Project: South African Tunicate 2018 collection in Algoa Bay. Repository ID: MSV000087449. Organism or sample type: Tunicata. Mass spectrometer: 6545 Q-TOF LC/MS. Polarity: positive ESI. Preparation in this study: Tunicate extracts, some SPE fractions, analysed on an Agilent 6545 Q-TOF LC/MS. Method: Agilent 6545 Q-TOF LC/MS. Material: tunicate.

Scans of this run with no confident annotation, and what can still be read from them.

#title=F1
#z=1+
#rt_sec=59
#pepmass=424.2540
55.055/20 (C4H7+)
60.057/15
73.028/100 (C3H5O2+)
81.069/14 (C6H9+)
82.065/17 (C5H8N+)
89.058/51
95.059/16
107.083/23
111.045/22 (C6H7O2+)
112.112/18 (C7H14N+)
123.117/22 (C9H15+)
127.074/23 (C7H11O2+)
131.084/20
142.045/14
154.055/18
155.070/80 (C8H11O3+)
173.079/25
179.069/20
244.909/27
265.189/14
290.128/18
337.858/17
Interpretation: Best ion formula, uncertain: C19H38NO9+. Estimated probability 0.58.

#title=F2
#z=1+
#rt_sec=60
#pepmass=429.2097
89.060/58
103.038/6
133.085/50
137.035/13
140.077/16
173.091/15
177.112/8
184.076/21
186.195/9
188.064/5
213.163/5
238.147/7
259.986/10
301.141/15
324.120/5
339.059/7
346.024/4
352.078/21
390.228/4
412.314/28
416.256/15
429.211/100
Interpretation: By mass alone: 173.091 C7H13N2O3+, 89.060 C4H9O2+. Often a marker: 89.060 (polyethylene glycol unit); isomers are possible.

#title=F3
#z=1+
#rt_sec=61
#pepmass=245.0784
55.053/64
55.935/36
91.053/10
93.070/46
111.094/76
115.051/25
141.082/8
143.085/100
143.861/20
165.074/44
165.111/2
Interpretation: Ion C12H14NaO4+, likely [M+Na]+ of C12H14O4; structure open.

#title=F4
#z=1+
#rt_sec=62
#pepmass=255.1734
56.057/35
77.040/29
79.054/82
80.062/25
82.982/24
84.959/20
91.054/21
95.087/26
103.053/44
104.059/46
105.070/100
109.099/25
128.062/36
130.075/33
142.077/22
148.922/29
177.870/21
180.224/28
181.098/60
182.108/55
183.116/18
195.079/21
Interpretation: Best ion formula, uncertain: C18H23O+. A better scan would help confirm this.

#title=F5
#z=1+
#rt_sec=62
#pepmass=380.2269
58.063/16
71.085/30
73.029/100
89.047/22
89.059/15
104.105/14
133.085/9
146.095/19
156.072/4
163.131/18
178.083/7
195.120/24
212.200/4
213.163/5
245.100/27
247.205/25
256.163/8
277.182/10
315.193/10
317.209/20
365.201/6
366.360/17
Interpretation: By mass alone: 89.059 C4H9O2+, 73.029 C3H5O2+, 71.085 C5H11+.

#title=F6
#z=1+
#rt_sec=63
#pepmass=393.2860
57.070/100 (C4H9+)
72.080/5 (C4H10N+)
85.065/5 (C5H9O+)
125.071/9 (C6H9N2O+)
126.055/6 (C6H8NO2+)
127.058/6
175.146/4
191.114/5 (C6H15N4O3+)
208.147/5
209.128/27 (C11H17N2O2+)
210.112/7 (C11H16NO3+)
218.128/10 (C12H16N3O+)
219.113/5 (C12H15N2O2+)
274.189/4
275.173/10
276.178/6
292.204/20 (C18H28O3+•)
293.184/11 (C16H25N2O3+)
293.202/5 (C20H25N2+)
302.185/29
376.258/33 (C21H34N3O3+ loss of NH3)
377.261/9
Interpretation: [M+NH4]+ of C21H33N3O3; best candidate, uncertain: CC(C)(C)C(=O)Nc1cc(NC(=O)C(C)(C)C)cc(NC(=O)C(C)(C)C)c1. Estimated probability 0.70.
Structure candidates for C21H33N3O3 [M+NH4]+, most likely first: 70% CC(C)(C)C(=O)Nc1cc(NC(=O)C(C)(C)C)cc(NC(=O)C(C)(C)C)c1; 4% CC(C)(C)C(=O)Nc1cccc(NC(=O)C(C)(C)C)c1NC(=O)C(C)(C)C; 26% other

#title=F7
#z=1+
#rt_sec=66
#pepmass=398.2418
55.055/8 (C4H7+)
58.065/4 (C3H8N+)
73.028/8 (C3H5O2+)
81.069/6 (C6H9+)
83.085/6 (C6H11+)
115.125/1
125.000/7
127.036/2 (C4H8NaO3+)
141.045/3 (C9H5N2+)
162.944/5
166.063/3 (C10H9NNa+)
167.064/2
187.088/3
195.090/5 (C13H11N2+)
261.135/4 (C15H19NO3+•)
295.305/4
308.198/3
310.309/2
313.176/7
382.205/8
383.216/5 (C20H30N3NaO3+•)
398.242/100 (precursor)
Interpretation: Ion C21H33N3NaO3+, likely [M+Na]+ of C21H33N3O3; structure open. This ion alone may not settle the call. Estimated probability 0.75.

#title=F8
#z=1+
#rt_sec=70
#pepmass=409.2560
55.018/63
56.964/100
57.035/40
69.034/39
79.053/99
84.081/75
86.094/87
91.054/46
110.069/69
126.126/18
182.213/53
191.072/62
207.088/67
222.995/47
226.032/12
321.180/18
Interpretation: By mass alone: 91.054 C7H7+, 84.081 C5H10N+, 79.053 C6H7+, 69.034 C4H5O+, 55.018 C3H3O+. Often a marker: 91.054 (benzyl or tropylium), 84.081 (lysine or pipecolate immonium); isomers are possible.

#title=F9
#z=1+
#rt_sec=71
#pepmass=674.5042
57.033/9 (C3H5O+)
59.049/100 (C3H7O+)
72.082/7
87.044/6 (C4H7O2+)
115.075/13 (C6H11O2+)
117.091/72 (C6H13O2+)
159.136/8
175.131/34
177.112/7 (C8H17O4+)
184.072/7
219.124/8
233.173/19
283.175/8 (C12H27O7+)
291.217/12 (C15H31O5+)
349.262/7
350.260/8
407.298/15
467.345/8
648.754/9
655.352/8
657.479/20 (C33H69O12+ loss of NH3)
674.503/14 (precursor)
Interpretation: [M+NH4]+ of C33H68O12, probably PPG (11), CC(O)COC(C)COC(C)COC(C)COC(C)COC(C)COC(C)COC(C)COC(C)COC(C)COC(C)CO. Class: Organooxygen compounds. Estimated probability 0.83.
Structure candidates for C33H68O12 [M+NH4]+, most likely first: 83% PPG (11), CC(O)COC(C)COC(C)COC(C)COC(C)COC(C)COC(C)COC(C)COC(C)COC(C)COC(C)CO; 17% other

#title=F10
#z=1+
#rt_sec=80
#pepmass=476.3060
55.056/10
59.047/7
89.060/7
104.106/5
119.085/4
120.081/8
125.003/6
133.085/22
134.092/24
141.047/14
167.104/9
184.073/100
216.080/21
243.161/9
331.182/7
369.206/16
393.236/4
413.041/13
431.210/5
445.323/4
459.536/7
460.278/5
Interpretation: By mass alone: 120.081 C8H10N+, 89.060 C4H9O2+.

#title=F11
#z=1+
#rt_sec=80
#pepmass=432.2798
60.079/12
89.059/100 (C4H9O2+ (*CCOCCO))
100.076/10
119.085/46 (C9H11+)
133.086/23 (C6H13O3+ (*CCOCCOCCO))
135.079/19
165.054/17
177.111/7 (C8H17O4+ (*CCOCCOCCOCCO))
178.116/12
184.072/17
223.115/11
243.080/5
271.145/12
287.216/4
292.197/6
301.180/20
314.267/7
328.199/8
359.165/4
406.099/10
415.255/15 (C18H39O10+ loss of NH3)
416.213/7
Interpretation: [M+NH4]+ of C18H38O10, probably Nonaethylene glycol, OCCOCCOCCOCCOCCOCCOCCOCCOCCO. Class: Organooxygen compounds. A better scan would help confirm this. Estimated probability 0.72.
Structure candidates for C18H38O10 [M+NH4]+, most likely first: 72% Nonaethylene glycol, OCCOCCOCCOCCOCCOCCOCCOCCOCCO; 28% other

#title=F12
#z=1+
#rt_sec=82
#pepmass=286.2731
60.055/9
69.071/4 (C5H9+)
79.054/16 (C6H7+)
83.084/18
98.104/15
106.086/16 (C4H12NO2+)
111.116/8
125.000/4
145.047/2
182.079/11
197.133/6
226.254/100 (C15H32N+ loss of C2H4O2)
227.255/46
231.135/16
234.864/9
247.127/11
Interpretation: Best ion formula, uncertain: C17H36NO2+. Estimated probability 0.86.
Structure candidates, most likely first: 4% 2-aminoheptadecanoic acid, CCCCCCCCCCCCCCCC(N)C(=O)O as [M+H]+; 3% 12Z-Pentadecenyl acetate, CCC=CCCCCCCCCCCCOC(C)=O as [M+NH4]+; 3% 3-(tetradecylamino)propanoic acid, CCCCCCCCCCCCCCNCCC(=O)O as [M+H]+; 90% other

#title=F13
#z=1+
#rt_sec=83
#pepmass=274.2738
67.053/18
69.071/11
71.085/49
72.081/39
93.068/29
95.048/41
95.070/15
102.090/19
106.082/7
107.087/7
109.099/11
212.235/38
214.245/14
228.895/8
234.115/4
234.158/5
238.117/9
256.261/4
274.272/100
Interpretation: By mass alone: 72.081 C4H10N+, 71.085 C5H11+, 69.071 C5H9+.

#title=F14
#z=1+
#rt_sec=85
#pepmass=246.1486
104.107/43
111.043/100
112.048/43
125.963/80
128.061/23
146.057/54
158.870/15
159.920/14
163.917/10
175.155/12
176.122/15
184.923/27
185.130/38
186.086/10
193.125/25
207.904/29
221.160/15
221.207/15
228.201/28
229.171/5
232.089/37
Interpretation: Best ion formula, uncertain: C15H20NO2+. Some main peaks are unassigned, so the spectrum may be mixed.

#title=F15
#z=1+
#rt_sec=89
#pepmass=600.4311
57.032/6
59.050/8 (C3H7O+)
71.087/14
101.059/100 (C5H9O2+)
102.062/13
103.063/10
123.039/9
146.979/8
159.099/16
175.132/15 (C9H19O3+)
184.074/23
217.148/9
253.151/7
346.308/6
398.314/6
408.838/8
423.225/11
451.366/6
474.124/8
497.405/6
503.305/6
584.411/16
Interpretation: Best ion formula, uncertain: C29H62NO11+. This spectrum alone may not be enough to confirm it. Estimated probability 0.52.
